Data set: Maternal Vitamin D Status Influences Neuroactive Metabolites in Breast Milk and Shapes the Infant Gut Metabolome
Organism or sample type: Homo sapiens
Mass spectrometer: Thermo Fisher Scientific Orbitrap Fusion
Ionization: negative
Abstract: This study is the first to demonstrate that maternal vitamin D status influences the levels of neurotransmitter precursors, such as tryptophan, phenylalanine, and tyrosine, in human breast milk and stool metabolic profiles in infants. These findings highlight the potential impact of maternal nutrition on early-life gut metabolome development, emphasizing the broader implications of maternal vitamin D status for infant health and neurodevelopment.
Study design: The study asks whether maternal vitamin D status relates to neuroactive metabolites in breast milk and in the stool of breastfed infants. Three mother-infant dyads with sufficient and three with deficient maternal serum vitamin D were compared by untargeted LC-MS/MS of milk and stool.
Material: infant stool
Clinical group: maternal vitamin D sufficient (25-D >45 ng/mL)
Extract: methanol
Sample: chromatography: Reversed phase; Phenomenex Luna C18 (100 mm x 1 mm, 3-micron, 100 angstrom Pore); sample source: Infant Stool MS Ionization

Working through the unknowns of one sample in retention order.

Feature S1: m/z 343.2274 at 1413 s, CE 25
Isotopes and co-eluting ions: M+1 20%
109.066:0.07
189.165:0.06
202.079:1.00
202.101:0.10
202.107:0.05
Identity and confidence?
Tentative formulas, best first: C22H31O3- 0.39. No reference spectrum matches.

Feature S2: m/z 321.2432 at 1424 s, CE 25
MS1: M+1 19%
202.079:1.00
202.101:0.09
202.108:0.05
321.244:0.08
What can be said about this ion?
Ion formula probably C20H33O3-. Much of the strong signal is not assigned to this ion.

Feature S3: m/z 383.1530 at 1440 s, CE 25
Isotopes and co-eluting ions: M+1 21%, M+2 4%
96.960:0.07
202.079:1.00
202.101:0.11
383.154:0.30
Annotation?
Tentative formulas, best first: C19H27O6S- 0.29. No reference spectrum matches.

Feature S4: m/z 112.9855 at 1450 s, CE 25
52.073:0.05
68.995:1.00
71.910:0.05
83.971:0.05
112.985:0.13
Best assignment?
Tentatively Trifluoroacetic acid, O=C(O)C(F)(F)F (C2HF3O2, [M-H]-). Class: Carboxylic acids and derivatives.
Peaks: 68.995 = CF3- (CO2 lost); 112.985 = C2F3O2- precursor
Possible structures for C2HF3O2 [M-H]- (probability): Trifluoroacetic acid, O=C(O)C(F)(F)F, p=60%; 2,2-difluoro-2-hydroxyacetyl fluoride, O=C(F)C(O)(F)F, p=7%; 3,3,4-trifluorodioxetane, FC1OOC1(F)F, p=4%; something else, p=29%

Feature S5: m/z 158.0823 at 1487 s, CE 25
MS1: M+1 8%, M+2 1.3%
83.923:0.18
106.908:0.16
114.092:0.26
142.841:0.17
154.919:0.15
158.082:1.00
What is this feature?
Likely formula C7H13NO3 ([M-H]-, ion C7H12NO3-).

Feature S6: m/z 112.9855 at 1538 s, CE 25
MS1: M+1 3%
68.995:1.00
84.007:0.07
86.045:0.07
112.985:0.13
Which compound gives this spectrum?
Tentatively Trifluoroacetic acid, O=C(O)C(F)(F)F (C2HF3O2, [M-H]-). Class: Carboxylic acids and derivatives.
Peaks: 68.995 = CF3- (CO2 lost); 112.985 = C2F3O2- precursor
Possible structures for C2HF3O2 [M-H]- (probability): Trifluoroacetic acid, O=C(O)C(F)(F)F, p=60%; 2,2-difluoro-2-hydroxyacetyl fluoride, O=C(F)C(O)(F)F, p=7%; 3,3,4-trifluorodioxetane, FC1OOC1(F)F, p=4%; something else, p=29%

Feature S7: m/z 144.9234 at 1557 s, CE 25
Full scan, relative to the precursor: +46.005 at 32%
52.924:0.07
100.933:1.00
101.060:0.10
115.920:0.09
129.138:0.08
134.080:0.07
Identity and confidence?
Reads as inorganic or metal-containing ion.

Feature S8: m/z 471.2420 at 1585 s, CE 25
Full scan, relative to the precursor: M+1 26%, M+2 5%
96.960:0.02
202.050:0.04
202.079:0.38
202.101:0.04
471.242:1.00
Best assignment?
Tentatively CC(CCC(=O)O)C1CCC2C3CCC4CC(OS(=O)(=O)O)CCC4(C)C3CC(O)C12C or a related isomer (C24H40O7S, [M-H]-).
Peaks: 96.960 = HO4S-; 471.242 = C24H39O7S- precursor
Possible structures for C24H40O7S [M-H]- (probability): Chenodeoxycholic acid sulfate, CC(CCC(=O)O)C1CCC2C3C(OS(=O)(=O)O)CC4CC(O)CCC4(C)C3CCC12C, p=8%; deoxycholic acid 12-sulfate, CC(CCC(=O)O)C1CCC2C3CCC4CC(O)CCC4(C)C3CC(OS(=O)(=O)O)C12C, p=7%; deoxycholic acid sulfate, CC(CCC(=O)OS(=O)(=O)O)C1CCC2C3C(O)CC4CCCCC4(C)C3CC(O)C12C, p=5%; CC(CCC(=O)O)C1CCC2C3CCC4CC(OS(=O)(=O)O)CCC4(C)C3CC(O)C12C, p=3%; something else, p=77%
